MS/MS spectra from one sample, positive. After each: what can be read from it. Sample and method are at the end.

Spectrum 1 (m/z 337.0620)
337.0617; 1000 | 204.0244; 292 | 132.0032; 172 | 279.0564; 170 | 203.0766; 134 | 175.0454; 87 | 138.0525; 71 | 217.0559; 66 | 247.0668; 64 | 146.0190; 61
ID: Candidate ion formulas, none certain: C16H14N2NaO3S+ (83% of fragment height). Retention time: 0.3 min.

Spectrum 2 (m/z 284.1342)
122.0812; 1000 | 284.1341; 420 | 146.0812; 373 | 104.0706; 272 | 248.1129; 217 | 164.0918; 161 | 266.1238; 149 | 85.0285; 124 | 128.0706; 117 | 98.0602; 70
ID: [M+H]+ of C10H21NO8; probably O=CC(NCC(O)C(O)CO)C(O)C(O)C(O)CO or a near isomer. Retention time: 0.3 min.
Ranked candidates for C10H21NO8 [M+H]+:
O=CC(NCC(O)C(O)CO)C(O)C(O)C(O)CO 13%
O=C(CNC(CO)(CO)CO)C(O)C(O)C(O)CO (in silico) 6%
other 81%
Assigned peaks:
85.0285 C4H5O2+
98.0602 C5H8NO+
104.0706 C4H10NO2+
122.0812 C4H12NO3+
128.0706 C6H10NO2+
146.0812 C6H12NO3+
164.0918 C6H14NO4+
248.1129 C10H18NO6+ (loss of 2 H2O)
266.1238 C10H20NO7+ (loss of H2O)
284.1341 C10H22NO8+ precursor

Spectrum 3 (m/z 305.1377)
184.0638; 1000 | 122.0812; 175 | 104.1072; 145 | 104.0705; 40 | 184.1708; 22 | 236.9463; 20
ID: Low-mass fragments fit 122.0812 C4H12NO3+, 104.1072 C5H14NO+. Retention time: 0.4 min.

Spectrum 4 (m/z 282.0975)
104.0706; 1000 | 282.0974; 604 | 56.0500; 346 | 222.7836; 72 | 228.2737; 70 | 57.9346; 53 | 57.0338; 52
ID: Low-mass fragments fit 104.0706 C4H10NO2+, 57.0338 C3H5O+. Retention time: 3.0 min.

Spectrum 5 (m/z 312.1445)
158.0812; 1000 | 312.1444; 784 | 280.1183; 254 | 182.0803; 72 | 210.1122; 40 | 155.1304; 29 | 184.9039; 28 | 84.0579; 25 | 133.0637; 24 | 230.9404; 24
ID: Neutral losses: CH4O to 280.1183. Candidate ion formulas, none certain: C15H22NO6+ (64% of fragment height). Under C15H22NO6+: assigned ions: 280.1183 C14H18NO5+, 182.0803 C9H12NO3+, 158.0812 C7H12NO3+. Retention time: 3.2 min.

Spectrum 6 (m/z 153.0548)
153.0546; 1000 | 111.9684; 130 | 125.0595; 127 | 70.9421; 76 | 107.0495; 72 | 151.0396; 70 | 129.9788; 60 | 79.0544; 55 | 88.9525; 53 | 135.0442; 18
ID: Ion C8H9O3+, likely [M+H]+ of C8H8O3; structure open. Retention time: 3.7 min.

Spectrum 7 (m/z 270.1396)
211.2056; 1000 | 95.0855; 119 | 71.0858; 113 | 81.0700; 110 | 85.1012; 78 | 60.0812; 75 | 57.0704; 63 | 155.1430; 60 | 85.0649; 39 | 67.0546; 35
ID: Low-mass fragments fit 60.0812 C3H10N+, 57.0704 C4H9+. Retention time: 5.2 min.

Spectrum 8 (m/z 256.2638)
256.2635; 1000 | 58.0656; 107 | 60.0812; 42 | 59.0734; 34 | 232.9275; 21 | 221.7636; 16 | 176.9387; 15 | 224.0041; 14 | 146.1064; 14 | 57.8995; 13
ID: Best ion formula, uncertain: C16H34NO+. Retention time: 5.4 min.
Assigned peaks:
58.0656 C3H8N+
60.0812 C3H10N+
256.2635 C16H34NO+ precursor

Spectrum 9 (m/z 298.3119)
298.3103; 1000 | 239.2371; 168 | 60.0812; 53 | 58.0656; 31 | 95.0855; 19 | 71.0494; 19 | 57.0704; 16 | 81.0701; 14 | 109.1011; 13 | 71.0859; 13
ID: Ion C19H40NO+, likely [M]+ of C19H40NO; structure open. Retention time: 5.9 min.
Ranked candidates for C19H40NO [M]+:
CCCCCCCCCCCCC(=O)CCC[N+](C)(C)C (in silico) 15%
trimethyl(5-oxohexadecyl)azanium, CCCCCCCCCCCC(=O)CCCC[N+](C)(C)C 5%
other 80%
Assigned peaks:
57.0704 C4H9+
58.0656 C3H8N+
60.0812 C3H10N+
71.0494 C4H7O+
71.0859 C5H11+
81.0701 C6H9+
95.0855 C7H11+
109.1011 C8H13+
239.2371 C16H31O+ (loss of C3H9N)
298.3103 C19H40NO+ precursor

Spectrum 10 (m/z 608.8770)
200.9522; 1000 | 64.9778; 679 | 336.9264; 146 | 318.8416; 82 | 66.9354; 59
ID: Likely inorganic or metal-containing ion. Retention time: 7.4 min.

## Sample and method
Source given for the study: environmental samples
Instrument: Q Exactive
Method: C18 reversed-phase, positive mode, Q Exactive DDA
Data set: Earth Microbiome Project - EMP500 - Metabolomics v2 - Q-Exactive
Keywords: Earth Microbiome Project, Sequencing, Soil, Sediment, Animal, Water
